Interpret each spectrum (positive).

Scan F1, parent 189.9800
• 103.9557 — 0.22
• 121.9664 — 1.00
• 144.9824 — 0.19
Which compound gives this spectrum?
Reads as inorganic or metal-containing ion. (p = 0.80).

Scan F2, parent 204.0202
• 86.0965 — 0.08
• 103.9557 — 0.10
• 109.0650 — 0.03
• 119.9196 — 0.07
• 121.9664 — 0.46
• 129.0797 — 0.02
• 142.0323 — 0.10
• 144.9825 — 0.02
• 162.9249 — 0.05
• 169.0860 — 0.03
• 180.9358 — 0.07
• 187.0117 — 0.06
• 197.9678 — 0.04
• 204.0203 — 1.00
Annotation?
Reads as inorganic or metal-containing ion. (p = 0.80).

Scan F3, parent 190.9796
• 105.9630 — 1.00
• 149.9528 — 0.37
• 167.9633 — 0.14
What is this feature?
Reads as inorganic or metal-containing ion. (p = 0.80).

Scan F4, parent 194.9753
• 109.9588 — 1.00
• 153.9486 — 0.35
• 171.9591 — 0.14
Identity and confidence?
Reads as inorganic or metal-containing ion. (p = 0.80).

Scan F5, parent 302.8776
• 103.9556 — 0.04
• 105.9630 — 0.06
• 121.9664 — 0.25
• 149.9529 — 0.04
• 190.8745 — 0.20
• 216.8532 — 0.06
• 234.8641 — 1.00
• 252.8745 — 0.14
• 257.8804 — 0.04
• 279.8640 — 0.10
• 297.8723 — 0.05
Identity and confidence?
Reads as inorganic or metal-containing ion. (p = 0.80).

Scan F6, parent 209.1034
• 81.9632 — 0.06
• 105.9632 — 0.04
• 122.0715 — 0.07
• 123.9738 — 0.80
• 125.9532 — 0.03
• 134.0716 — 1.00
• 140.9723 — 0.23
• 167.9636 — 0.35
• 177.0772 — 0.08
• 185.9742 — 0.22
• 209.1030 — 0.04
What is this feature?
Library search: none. Formula: undetermined. Precursor loses C2H5NO2 to 134.0716.

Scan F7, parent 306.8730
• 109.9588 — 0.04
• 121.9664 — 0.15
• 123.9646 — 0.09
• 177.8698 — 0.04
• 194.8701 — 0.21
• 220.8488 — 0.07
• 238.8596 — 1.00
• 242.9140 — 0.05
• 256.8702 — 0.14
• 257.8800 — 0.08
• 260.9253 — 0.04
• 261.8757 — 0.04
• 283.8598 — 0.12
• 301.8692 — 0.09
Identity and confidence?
Reads as inorganic or metal-containing ion. (p = 0.80).

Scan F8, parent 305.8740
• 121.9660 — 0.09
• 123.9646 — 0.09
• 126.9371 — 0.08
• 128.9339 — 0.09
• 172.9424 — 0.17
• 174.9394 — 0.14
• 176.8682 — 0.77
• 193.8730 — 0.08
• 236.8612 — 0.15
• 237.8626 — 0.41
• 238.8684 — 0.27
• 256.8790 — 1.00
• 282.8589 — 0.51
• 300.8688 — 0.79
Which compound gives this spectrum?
Reads as inorganic or metal-containing ion. (p = 0.80).

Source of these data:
Mass spectrometer: Q Exactive
Preparation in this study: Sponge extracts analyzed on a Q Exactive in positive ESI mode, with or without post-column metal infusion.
Method: positive mode, Fe/Cu/Zn infusion
Material: sponge extract
Data set: 06102022 QE pos-mode
Keywords: sponge, metal, halogen
Accession: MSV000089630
